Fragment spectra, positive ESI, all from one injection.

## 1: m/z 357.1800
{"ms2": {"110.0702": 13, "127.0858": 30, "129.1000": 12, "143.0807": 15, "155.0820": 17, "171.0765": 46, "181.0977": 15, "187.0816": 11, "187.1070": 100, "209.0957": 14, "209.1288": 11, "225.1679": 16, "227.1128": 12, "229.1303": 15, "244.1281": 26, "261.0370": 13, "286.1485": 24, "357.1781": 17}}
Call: Ion formula probably C20H25N2O4+. Estimated probability 0.59. RT = 1.5 min.
Structure candidates for C20H24N2O4 [M+H]+, most likely first: CCOC(=O)N1CCN(Cc2cc(=O)oc3cc4c(cc23)CCC4)CC1 10% | something else 90%
Peaks: m/z 357.1781 C20H25N2O4+ (precursor) | m/z 209.1288 C11H17N2O2+ | m/z 209.0957 C15H13O+ | m/z 187.1070 C8H15N2O3+ | m/z 181.0977 C9H13N2O2+ | m/z 171.0765 C7H11N2O3+ | m/z 155.0820 C7H11N2O2+ | m/z 143.0807 C6H11N2O2+ | m/z 127.0858 C6H11N2O+

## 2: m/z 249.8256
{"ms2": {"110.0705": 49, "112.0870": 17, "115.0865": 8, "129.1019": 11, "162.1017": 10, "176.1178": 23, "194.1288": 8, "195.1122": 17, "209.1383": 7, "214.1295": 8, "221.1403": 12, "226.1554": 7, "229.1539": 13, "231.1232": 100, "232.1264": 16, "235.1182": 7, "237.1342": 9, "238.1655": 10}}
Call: No formula scored well. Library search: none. RT = 1.1 min

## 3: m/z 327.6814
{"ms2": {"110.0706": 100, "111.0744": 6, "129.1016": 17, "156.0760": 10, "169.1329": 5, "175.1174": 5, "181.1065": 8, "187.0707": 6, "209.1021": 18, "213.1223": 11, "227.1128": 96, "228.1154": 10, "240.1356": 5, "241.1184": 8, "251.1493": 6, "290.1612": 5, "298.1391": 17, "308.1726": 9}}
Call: By mass alone: 110.0706 C5H8N3+. Commonly read as 110.0706 (histidine immonium), though other structures fit. No formula scored well. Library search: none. RT = 1.6 min

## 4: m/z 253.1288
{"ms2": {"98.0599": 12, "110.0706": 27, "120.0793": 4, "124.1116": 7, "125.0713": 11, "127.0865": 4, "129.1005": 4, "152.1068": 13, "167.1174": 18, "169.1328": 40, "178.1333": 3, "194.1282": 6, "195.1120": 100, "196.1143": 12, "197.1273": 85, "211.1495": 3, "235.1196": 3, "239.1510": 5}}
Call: [M+H]+ of C11H16N4O3; a weak lead is Pro-His, O=C(O)C(Cc1cnc[nH]1)NC(=O)C1CCCN1 or something close to it. Likely class: Carboxylic acids and derivatives. Estimated probability 0.51. RT = 1.7 min.
Structure candidates for C11H16N4O3 [M+H]+, most likely first: Pro-His, O=C(O)C(Cc1cnc[nH]1)NC(=O)C1CCCN1 39% | Histidylproline, NC(Cc1c[nH]cn1)C(=O)N1CCCC1C(=O)O 6% | something else 55%
Peaks: m/z 197.1273 C10H17N2O2+ (CN2O lost) | m/z 195.1120 C10H15N2O2+ (CH2N2O lost) | m/z 194.1282 C10H16N3O+ (CHNO2 lost) | m/z 169.1328 C9H17N2O+ (C2N2O2 lost) | m/z 167.1174 C9H15N2O+ (C2H2N2O2 lost) | m/z 152.1068 C9H14NO+ | m/z 127.0865 C6H11N2O+ | m/z 125.0713 C6H9N2O+ | m/z 124.1116 C8H14N+ | m/z 110.0706 C5H8N3+ | m/z 98.0599 C5H8NO+

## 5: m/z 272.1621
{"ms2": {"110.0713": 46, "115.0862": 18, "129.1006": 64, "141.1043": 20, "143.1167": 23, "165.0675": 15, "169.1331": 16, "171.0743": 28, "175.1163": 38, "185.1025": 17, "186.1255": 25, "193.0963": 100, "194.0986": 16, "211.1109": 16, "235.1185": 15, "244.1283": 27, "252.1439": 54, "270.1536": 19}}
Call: By mass alone: 115.0862 C5H11N2O+. No formula scored well. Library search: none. RT = 1.6 min

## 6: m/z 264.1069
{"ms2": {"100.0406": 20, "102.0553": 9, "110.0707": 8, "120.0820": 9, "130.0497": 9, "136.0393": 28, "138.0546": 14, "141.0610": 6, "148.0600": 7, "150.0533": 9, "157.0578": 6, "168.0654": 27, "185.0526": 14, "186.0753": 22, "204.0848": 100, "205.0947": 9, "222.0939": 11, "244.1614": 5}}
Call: Ion formula probably C10H18NO7+. Estimated probability 0.78. RT = 1.4 min.
Peaks: m/z 204.0848 C8H14NO5+ (C2H4O2 lost) | m/z 186.0753 C8H12NO4+ (C2H6O3 lost) | m/z 168.0654 C8H10NO3+ (C2H8O4 lost) | m/z 148.0600 C5H10NO4+ | m/z 138.0546 C7H8NO2+ | m/z 136.0393 C7H6NO2+ | m/z 130.0497 C5H8NO3+ | m/z 102.0553 C4H8NO2+

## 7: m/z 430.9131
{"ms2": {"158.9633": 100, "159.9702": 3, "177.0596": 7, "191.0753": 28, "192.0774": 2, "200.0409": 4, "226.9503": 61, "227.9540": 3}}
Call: Likely salt cluster ion: C6O6F9Na4+. Estimated probability 0.95. RT = 0.9 min

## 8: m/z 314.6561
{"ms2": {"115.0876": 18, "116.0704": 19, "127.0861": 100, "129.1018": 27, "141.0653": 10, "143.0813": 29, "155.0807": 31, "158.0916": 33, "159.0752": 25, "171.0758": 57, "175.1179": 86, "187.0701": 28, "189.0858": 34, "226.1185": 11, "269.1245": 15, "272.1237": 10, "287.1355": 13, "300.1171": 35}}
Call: No formula scored well. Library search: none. RT = 1.0 min

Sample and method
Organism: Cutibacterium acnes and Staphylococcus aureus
MS platform: maXis
Run details: strain: KPA171202 and JE2; treatment: coculture; setting: anaerobic culture; method: C18 reversed phase, ESI positive, maXis Q-TOF; material: culture supernatant XAD16 extract; medium: BHI liquid medium
Study: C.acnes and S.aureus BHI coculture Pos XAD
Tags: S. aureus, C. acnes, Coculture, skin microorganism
